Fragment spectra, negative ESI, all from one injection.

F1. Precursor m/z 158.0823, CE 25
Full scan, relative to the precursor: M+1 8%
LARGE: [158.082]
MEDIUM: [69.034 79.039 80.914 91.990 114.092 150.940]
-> C7H12NO3-; most likely C7H13NO3 as [M-H]-. No structure assigned. RT = 5.1 min.
Fragment ions: 69.034: C4H5O- (C3H7NO2 lost); 79.039: C2H7O3- (C5H5N lost); 114.092: C6H12NO- (CO2 lost); 158.082: precursor

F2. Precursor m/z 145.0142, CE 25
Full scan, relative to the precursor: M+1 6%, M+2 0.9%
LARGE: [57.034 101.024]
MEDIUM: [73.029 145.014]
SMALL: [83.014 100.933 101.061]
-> Likely Alpha-ketoglutaric acid, O=C(O)CCC(=O)C(=O)O (C5H6O5, [M-H]-). RT = 4.6 min.
Fragment ions: 57.034: C3H5O- (C2O4 lost); 73.029: C3H5O2- (C2O3 lost); 101.024: C4H5O3- (CO2 lost); 145.014: precursor
Chance of each structure for C5H6O5 [M-H]-: Alpha-ketoglutaric acid, O=C(O)CCC(=O)C(=O)O 72%; something else 28%

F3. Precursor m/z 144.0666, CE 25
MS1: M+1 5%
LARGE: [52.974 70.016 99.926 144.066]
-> Ion formula C6H10NO3-; adduct and structure open. RT = 3.9 min

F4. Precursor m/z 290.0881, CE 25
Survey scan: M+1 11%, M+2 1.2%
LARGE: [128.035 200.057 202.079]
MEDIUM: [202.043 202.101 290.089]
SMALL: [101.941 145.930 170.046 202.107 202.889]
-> Ion formula probably C11H16NO8-. The call may need more than this one scan. Much of the strong signal is not assigned to this ion. RT = 4.4 min

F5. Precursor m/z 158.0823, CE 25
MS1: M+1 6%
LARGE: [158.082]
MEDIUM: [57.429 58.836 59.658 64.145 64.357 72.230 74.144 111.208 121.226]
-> Ion formula probably C7H12NO3-. A better scan would help confirm this. Much of the strong signal is not assigned to this ion. RT = 4.8 min

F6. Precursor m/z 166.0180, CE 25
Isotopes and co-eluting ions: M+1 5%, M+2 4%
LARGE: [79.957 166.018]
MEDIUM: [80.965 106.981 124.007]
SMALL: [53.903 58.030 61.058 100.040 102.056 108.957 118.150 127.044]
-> Likely N-Acetyltaurine, CC(=O)NCCS(=O)(=O)O (C4H9NO4S, [M-H]-). Class: Organic sulfonic acids and derivatives. RT = 4.5 min.
Fragment ions: 58.030: C2H4NO-; 80.965: HO3S- (C4H7NO lost); 100.040: C4H6NO2- (H2O2S lost); 102.056: C4H8NO2- (O2S lost); 106.981: C2H3O3S- (C2H5NO lost); 124.007: C2H6NO3S- taurine; 166.018: precursor
Chance of each structure for C4H9NO4S [M-H]-: N-Acetyltaurine, CC(=O)NCCS(=O)(=O)O 74%; something else 26%

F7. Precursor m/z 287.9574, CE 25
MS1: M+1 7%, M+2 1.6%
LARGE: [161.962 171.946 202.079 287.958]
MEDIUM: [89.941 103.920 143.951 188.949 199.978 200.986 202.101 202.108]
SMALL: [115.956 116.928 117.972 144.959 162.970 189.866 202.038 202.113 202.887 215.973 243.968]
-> Reads as inorganic or metal-containing ion. RT = 4.9 min

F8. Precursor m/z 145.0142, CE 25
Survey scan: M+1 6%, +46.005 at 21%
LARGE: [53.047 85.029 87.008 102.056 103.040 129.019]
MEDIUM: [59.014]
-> C5H5O5-; most likely C5H6O5 as [M-H]-. No structure assigned. RT = 5.2 min.
Fragment ions: 59.014: C2H3O2- (C3H2O3 lost); 87.008: C3H3O3- (C2H2O2 lost)
Chance of each structure for C5H6O5 [M-H]-: 4-hydroxy-2,5-dioxopentanoic acid, O=CC(O)CC(=O)C(=O)O 17%; trioxocane-4,8-dione, O=C1CCCC(=O)OOO1 11%; something else 72%

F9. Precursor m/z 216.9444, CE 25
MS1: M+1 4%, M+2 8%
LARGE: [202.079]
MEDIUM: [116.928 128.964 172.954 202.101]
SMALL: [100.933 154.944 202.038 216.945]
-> Reads as inorganic or metal-containing ion. A better scan would help confirm this. RT = 5.1 min

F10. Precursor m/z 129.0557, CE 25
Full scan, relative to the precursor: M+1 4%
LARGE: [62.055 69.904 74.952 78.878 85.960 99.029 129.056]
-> Ion formula probably C6H9O3-. Much of the strong signal is not assigned to this ion. RT = 5.3 min

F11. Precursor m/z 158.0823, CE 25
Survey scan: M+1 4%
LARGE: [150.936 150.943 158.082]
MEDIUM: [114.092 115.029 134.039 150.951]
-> C7H12NO3-; most likely C7H13NO3 as [M-H]-. No structure assigned. RT = 3.9 min

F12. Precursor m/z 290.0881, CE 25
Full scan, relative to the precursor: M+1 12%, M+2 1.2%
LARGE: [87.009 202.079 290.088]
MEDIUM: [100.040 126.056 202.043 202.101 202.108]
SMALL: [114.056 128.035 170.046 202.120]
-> Ion formula C11H16NO8-; adduct and structure open. This ion alone may not settle the call. Much of the strong signal is not assigned to this ion. RT = 4.0 min

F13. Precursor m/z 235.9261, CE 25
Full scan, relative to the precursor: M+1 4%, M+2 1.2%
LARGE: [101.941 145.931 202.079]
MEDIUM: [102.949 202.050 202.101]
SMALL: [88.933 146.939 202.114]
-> Reads as inorganic or metal-containing ion. RT = 4.2 min

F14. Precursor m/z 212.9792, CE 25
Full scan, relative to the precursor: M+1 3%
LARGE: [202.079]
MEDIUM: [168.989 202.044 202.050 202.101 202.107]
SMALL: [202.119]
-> Ion formula C4F7O2-; adduct and structure open. Much of the strong signal is not assigned to this ion. RT = 4.7 min

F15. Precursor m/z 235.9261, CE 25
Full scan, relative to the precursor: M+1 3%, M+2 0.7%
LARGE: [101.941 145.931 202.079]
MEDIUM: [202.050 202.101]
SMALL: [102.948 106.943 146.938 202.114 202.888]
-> Reads as inorganic or metal-containing ion. RT = 4.6 min

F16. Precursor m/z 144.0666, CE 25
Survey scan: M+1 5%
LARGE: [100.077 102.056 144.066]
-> Ion formula probably C6H10NO3-. May be an in-source fragment. RT = 4.7 min.
Fragment ions: 100.077: C5H10NO- (CO2 lost); 102.056: C4H8NO2- (C2H2O lost); 144.066: precursor

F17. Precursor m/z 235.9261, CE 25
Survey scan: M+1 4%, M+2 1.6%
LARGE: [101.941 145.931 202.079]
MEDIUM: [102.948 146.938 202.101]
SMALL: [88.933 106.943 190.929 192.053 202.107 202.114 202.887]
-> Reads as inorganic or metal-containing ion. RT = 5.4 min

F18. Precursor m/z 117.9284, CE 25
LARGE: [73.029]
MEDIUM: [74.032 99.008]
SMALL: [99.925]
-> No formula scored well. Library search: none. The spectrum may be mixed. RT = 4.8 min

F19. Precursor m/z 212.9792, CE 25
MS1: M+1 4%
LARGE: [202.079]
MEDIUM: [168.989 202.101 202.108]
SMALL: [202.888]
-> Ion formula C4F7O2-; adduct and structure open. Much of the strong signal is not assigned to this ion. RT = 5.1 min

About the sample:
Species: Homo sapiens
Mass spectrometer: Thermo Fisher Scientific Orbitrap Fusion
Preparation in this study: Milk and stool extracted with ice-cold methanol (stool in methanol:water 1:1, bead-beaten), diluted 1:10; reversed-phase Luna C18 LC, Orbitrap Fusion, positive and negative mode, 120,000 resolution.
Extract: methanol
Clinical group: maternal vitamin D sufficient (25-D >45 ng/mL)
Material: infant stool
Sample: sample source: Infant Stool MS Ionization; vitamin d status: High
Dataset: Maternal Vitamin D Status Influences Neuroactive Metabolites in Breast Milk and Shapes the Infant Gut Metabolome
